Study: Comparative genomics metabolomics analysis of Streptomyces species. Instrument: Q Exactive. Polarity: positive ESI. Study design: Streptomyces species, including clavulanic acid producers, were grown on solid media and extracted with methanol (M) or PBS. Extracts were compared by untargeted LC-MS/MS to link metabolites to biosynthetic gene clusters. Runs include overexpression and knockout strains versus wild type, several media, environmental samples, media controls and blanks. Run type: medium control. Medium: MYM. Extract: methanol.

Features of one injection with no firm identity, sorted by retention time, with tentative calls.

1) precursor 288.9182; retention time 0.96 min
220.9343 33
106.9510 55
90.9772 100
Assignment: Reads as inorganic or metal-containing ion. Confidence 0.80.

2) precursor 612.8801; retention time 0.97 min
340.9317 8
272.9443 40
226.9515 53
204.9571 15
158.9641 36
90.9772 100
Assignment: Reads as inorganic or metal-containing ion. Confidence 0.80.

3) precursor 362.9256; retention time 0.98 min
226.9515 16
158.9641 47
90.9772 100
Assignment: Likely salt cluster ion: C5H5O10Na6+. Confidence 0.94.

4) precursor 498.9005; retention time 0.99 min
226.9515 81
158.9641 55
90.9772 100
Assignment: Likely salt cluster ion: C7H3O10F6Na6+. Confidence 0.96.

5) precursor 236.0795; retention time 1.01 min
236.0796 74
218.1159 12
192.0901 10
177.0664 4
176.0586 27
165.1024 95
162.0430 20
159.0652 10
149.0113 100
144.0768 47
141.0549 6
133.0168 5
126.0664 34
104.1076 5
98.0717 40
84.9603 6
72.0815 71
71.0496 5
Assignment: Precursor loses CO2 to 192.0901, C2H4O2 to 176.0586. Fragments with one fitting formula: 144.0768 C5H10N3O2+, 141.0549 C7H9O3+, 126.0664 C5H8N3O+, 98.0717 C4H8N3+, 72.0815 C4H10N+. No confident formula. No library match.

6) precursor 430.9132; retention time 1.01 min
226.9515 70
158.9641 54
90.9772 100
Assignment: Likely salt cluster ion: C6H6O12Na7+. Confidence 0.84.

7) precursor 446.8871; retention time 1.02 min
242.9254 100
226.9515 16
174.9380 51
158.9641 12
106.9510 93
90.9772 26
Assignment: Reads as inorganic or metal-containing ion. Confidence 0.80.

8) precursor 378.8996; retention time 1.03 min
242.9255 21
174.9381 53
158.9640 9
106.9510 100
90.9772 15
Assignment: Reads as inorganic or metal-containing ion. Confidence 0.80.

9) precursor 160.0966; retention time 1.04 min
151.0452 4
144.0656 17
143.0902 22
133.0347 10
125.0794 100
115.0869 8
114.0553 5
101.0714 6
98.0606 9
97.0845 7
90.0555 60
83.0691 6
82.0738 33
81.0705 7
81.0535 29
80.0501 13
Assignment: C7H14NO3+; most likely C7H13NO3 as [M+H]+. No structure assigned. Some main peaks are unassigned, so the spectrum may be mixed.

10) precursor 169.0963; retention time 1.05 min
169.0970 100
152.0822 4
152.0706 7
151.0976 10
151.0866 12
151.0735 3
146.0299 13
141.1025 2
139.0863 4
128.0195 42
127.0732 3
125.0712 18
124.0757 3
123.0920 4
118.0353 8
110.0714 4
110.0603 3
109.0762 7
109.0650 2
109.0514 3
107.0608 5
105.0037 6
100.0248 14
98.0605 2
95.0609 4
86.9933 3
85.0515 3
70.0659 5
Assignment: C8H13N2O2+; most likely C8H12N2O2 as [M+H]+. No structure assigned.

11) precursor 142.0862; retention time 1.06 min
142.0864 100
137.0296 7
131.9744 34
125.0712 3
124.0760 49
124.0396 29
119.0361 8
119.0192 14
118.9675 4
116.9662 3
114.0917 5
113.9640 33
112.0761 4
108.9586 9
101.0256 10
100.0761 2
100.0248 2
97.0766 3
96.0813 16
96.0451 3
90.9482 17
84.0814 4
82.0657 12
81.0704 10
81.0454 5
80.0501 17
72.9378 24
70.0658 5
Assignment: Tentative composition C7H12NO2+.

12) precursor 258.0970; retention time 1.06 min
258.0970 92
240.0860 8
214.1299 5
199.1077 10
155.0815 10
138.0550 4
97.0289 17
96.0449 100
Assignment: Tentative composition C11H16NO6+. Confidence 0.67.
Fragment ions: m/z 96.0449 C5H6NO+ (C6H10O5 lost) | m/z 97.0289 C5H5O2+ (C6H11NO4 lost) | m/z 138.0550 C7H8NO2+ (C4H8O4 lost) | m/z 258.0970 precursor

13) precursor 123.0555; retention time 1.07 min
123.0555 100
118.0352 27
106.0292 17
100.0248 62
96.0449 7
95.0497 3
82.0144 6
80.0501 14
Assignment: Tentative composition C6H7N2O+.

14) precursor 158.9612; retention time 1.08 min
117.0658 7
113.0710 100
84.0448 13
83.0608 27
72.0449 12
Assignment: Reads as inorganic or metal-containing ion. A better scan would help confirm this. Confidence 0.77.

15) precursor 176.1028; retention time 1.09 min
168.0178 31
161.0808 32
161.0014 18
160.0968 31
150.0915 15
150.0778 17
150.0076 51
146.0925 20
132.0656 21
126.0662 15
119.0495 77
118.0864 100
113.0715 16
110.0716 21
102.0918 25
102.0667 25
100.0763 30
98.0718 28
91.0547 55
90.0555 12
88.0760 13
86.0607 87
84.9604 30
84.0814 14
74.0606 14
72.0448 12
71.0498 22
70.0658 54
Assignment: [M+H]+ of C6H13N3O3; a weak lead is Citrulline, NC(=O)NCCCC(N)C(=O)O or something close to it. Class: Carboxylic acids and derivatives. A better scan would help confirm this. Confidence 0.64.
Candidates for C6H13N3O3 [M+H]+, with the chance of each: Citrulline, NC(=O)NCCCC(N)C(=O)O (0.21) | other (0.79)
Fragment ions: m/z 70.0658 C4H8N+ (C2H6N2O3 lost) | m/z 71.0498 C4H7O+ (C2H7N3O2 lost) | m/z 72.0448 C3H6NO+ (C3H8N2O2 lost) | m/z 74.0606 C3H8NO+ (C3H6N2O2 lost) | m/z 84.0814 C5H10N+ (CH4N2O3 lost) | m/z 86.0607 C4H8NO+ (C2H6N2O2 lost) | m/z 88.0760 C4H10NO+ (C2H4N2O2 lost) | m/z 90.0555 C3H8NO2+ (C3H6N2O lost) | m/z 98.0718 C4H8N3+ (C2H6O3 lost) | m/z 100.0763 C5H10NO+ (CH4N2O2 lost) | m/z 102.0667 C3H8N3O+ (C3H6O2 lost) | m/z 102.0918 C5H12NO+ (CH2N2O2 lost) | m/z 110.0716 C5H8N3+ (CH6O3 lost) | m/z 113.0715 C5H9N2O+ (CH5NO2 lost) | m/z 118.0864 C5H12NO2+ (CH2N2O lost) | m/z 126.0662 C5H8N3O+ (CH6O2 lost) | m/z 132.0656 C5H10NO3+ (CH4N2 lost) | m/z 146.0925 C5H12N3O2+ (CH2O lost)

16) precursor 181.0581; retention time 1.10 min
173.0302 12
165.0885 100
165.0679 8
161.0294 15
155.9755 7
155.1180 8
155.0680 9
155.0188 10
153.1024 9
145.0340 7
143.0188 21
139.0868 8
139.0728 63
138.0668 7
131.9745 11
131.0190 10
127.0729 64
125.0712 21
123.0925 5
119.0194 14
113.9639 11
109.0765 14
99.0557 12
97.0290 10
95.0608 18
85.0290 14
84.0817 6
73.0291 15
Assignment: The ion is C6H10N2NaO3+. This ion alone may not settle the call. Some main peaks are unassigned, so the spectrum may be mixed.

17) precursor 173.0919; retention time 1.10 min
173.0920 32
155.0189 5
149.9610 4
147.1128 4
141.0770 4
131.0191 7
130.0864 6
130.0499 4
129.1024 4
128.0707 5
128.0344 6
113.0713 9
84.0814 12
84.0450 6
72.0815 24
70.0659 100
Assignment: C7H13N2O3+; most likely C7H12N2O3 as [M+H]+. No structure assigned. Confidence 0.73.
Fragment ions: m/z 70.0659 C4H8N+ (C3H5NO3 lost) | m/z 72.0815 C4H10N+ (C3H3NO3 lost) | m/z 84.0450 C4H6NO+ (C3H7NO2 lost) | m/z 84.0814 C5H10N+ (C2H3NO3 lost) | m/z 113.0713 C5H9N2O+ (C2H4O2 lost) | m/z 128.0344 C5H6NO3+ (C2H7N lost) | m/z 128.0707 C6H10NO2+ (CH3NO lost) | m/z 129.1024 C6H13N2O+ (CO2 lost) | m/z 130.0499 C5H8NO3+ (C2H5N lost) | m/z 130.0864 C6H12NO2+ (HNCO lost) | m/z 173.0920 precursor

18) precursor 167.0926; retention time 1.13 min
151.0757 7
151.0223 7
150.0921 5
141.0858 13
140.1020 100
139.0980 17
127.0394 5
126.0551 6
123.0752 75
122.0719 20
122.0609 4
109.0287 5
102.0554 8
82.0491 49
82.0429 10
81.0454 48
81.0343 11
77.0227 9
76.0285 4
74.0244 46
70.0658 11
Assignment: Tentative composition C7H11N4O+. This ion alone may not settle the call. Some main peaks are unassigned, so the spectrum may be mixed.

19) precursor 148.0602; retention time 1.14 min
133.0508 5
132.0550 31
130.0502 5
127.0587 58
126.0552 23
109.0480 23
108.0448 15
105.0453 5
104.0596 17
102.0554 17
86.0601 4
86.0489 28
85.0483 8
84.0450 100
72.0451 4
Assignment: C5H10NO4+; most likely C5H9NO4 as [M+H]+. No structure assigned. Some main peaks are unassigned, so the spectrum may be mixed.
